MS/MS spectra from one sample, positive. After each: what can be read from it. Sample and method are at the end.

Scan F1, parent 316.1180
53.893 | 1; 55.978 | 1; 62.060 | 6 [C2H8NO+]; 67.054 | 2; 81.070 | 7 [C6H9+]; 95.085 | 2; 102.091 | 100 [C5H12NO+]; 105.018 | 1; 115.039 | 3; 123.117 | 19; 128.106 | 3; 133.050 | 2; 184.169 | 2; 222.166 | 1; 263.070 | 2; 281.080 | 2; 299.088 | 3; 316.117 | 4 [C17H18NO5+ precursor]
Assignment: Tentative composition C17H18NO5+. A better scan would help confirm this. Retention 2.0 min.

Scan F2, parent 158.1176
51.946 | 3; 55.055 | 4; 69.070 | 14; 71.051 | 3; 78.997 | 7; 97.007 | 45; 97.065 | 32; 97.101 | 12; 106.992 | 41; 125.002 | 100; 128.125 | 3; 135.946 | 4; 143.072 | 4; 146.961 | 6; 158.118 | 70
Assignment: Composition C8H16NO2+; not identified further. A better scan would help confirm this. Some main peaks are unassigned, so the spectrum may be mixed. Retention 2.0 min.

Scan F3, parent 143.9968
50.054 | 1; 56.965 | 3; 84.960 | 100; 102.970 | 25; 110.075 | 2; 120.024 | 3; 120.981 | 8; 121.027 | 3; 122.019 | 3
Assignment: Reads as inorganic or metal-containing ion. Retention 2.0 min.

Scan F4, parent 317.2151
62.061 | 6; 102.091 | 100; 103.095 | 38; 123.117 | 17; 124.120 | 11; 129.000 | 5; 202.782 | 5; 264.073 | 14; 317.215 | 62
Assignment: C16H30NO5+; most likely C16H29NO5 as [M+H]+. No structure assigned. What was isolated is the M+1 isotope of that ion. Retention 2.1 min.

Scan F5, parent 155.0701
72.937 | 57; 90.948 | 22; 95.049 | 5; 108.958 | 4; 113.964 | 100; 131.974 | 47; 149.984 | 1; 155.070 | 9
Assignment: Composition C8H11O3+; not identified further. Some main peaks are unassigned, so the spectrum may be mixed. Retention 2.2 min.

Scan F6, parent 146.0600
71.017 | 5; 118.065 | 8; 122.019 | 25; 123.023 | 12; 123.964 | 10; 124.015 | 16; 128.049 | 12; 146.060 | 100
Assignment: Composition C9H8NO+; not identified further. Retention 2.3 min.

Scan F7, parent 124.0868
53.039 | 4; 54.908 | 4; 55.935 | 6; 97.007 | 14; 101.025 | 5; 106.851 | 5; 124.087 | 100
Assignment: Tentative composition C6H10N3+. A better scan would help confirm this. Retention 2.3 min.

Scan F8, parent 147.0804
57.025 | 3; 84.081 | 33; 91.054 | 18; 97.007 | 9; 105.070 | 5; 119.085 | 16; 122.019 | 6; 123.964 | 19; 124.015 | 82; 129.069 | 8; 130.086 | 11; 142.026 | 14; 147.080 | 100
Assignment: Mass differences fit CO to 119.085. By mass alone: 129.069 C10H9+, 119.085 C9H11+, 105.070 C8H9+, 91.054 C7H7+, 84.081 C5H10N+. Often a marker: 91.054 (benzyl or tropylium), 84.081 (lysine or pipecolate immonium); isomers are possible. Formula: undetermined. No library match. Retention 2.4 min.

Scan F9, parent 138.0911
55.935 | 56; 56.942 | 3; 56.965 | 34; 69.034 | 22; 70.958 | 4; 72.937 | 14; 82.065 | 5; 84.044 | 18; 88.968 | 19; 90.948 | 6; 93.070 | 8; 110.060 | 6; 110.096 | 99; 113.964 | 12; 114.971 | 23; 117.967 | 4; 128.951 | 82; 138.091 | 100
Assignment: Composition C8H12NO+; not identified further. Retention 2.4 min.

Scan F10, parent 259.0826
58.904 | 5; 86.933 | 7; 188.082 | 22 [C10H10N3O+]; 232.071 | 19 [C11H10N3O3+]; 259.082 | 100 [C12H11N4O3+ precursor]
Assignment: C12H11N4O3+; most likely C12H10N4O3 as [M+H]+. No structure assigned. Likely class: Pteridines and derivatives. A better scan would help confirm this. Retention 2.4 min.
Chance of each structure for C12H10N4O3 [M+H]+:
8-methoxy-7-methyl-1H-benzo[g]pteridine-2,4-dione, COc1cc2nc3[nH]c(=O)[nH]c(=O)c3nc2cc1C 0.09
11-hydroxylumichrome, Cc1cc2nc3[nH]c(=O)[nH]c(=O)c3nc2cc1CO 0.06
something else 0.85

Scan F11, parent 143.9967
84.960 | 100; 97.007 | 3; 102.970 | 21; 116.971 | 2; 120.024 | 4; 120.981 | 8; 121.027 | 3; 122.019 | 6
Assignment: Reads as inorganic or metal-containing ion. Retention 2.4 min.

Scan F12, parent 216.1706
60.056 | 6; 69.045 | 4 [C3H5N2+]; 101.868 | 2; 128.143 | 4 [C8H18N+]; 139.112 | 2 [C9H15O+]; 140.112 | 2; 153.139 | 4 [C9H17N2+]; 156.138 | 8 [C9H18NO+]; 157.026 | 31; 167.043 | 3; 180.149 | 14 [C10H18N3+]; 198.160 | 32 [C10H20N3O+]; 216.171 | 100 [C10H22N3O2+ precursor]
Assignment: C10H22N3O2+; most likely C10H21N3O2 as [M+H]+. No structure assigned. Retention 2.5 min.

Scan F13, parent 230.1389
73.029 | 8 [C3H5O2+]; 98.024 | 5 [C4H4NO2+]; 101.060 | 37 [C5H9O2+]; 102.055 | 12 [C4H8NO2+]; 124.075 | 11 [C7H10NO+]; 128.070 | 12 [C6H10NO2+]; 142.086 | 8 [C7H12NO2+]; 156.102 | 5 [C8H14NO2+]; 184.098 | 8 [C9H14NO3+]; 230.139 | 100 [C11H20NO4+ precursor]
Assignment: Tentatively CCOC(=O)CCNC(=O)C(O)C(C)(C)CO (C11H21NO5, [M+H-H2O]+). Retention 2.6 min.
Chance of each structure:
CCOC(=O)CCNC(=O)C(O)C(C)(C)CO as [M+H-H2O]+ 0.60
2,4-dihydroxy-3,3-dimethyl-N-(3-oxopent-4-enyl)butanamide, C=CC(=O)CCNC(=O)C(O)C(C)(C)CO as [M+H]+ 0.03
something else 0.37

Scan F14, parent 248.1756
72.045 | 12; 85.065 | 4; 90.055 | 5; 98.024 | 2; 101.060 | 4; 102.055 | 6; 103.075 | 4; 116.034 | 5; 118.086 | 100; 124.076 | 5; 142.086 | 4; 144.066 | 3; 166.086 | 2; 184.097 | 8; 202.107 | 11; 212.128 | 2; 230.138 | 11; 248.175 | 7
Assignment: Composition C14H22N3O+; not identified further. A better scan would help confirm this. Some main peaks are unassigned, so the spectrum may be mixed. Retention 2.6 min.

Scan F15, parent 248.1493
72.045 | 12 [C3H6NO+]; 85.065 | 5 [C5H9O+]; 90.055 | 5 [C3H8NO2+]; 98.024 | 2; 101.060 | 3; 102.055 | 4 [C4H8NO2+]; 103.075 | 3; 116.034 | 5 [C4H6NO3+]; 118.086 | 100 [C5H12NO2+]; 124.076 | 5 [C7H10NO+]; 131.070 | 2; 142.086 | 4; 144.066 | 3; 184.097 | 8 [C9H14NO3+]; 202.107 | 10 [C9H16NO4+]; 212.128 | 2; 230.139 | 12 [C11H20NO4+]; 248.149 | 7 [C11H22NO5+ precursor]
Assignment: Likely CCOC(=O)CCNC(=O)C(O)C(C)(C)CO (C11H21NO5, [M+H]+). Likely class: Carboxylic acids and derivatives. Retention 2.6 min.
Chance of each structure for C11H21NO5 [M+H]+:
CCOC(=O)CCNC(=O)C(O)C(C)(C)CO 0.74
something else 0.26

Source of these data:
Source given for the study: environmental samples
Instrument: Q Exactive
Method: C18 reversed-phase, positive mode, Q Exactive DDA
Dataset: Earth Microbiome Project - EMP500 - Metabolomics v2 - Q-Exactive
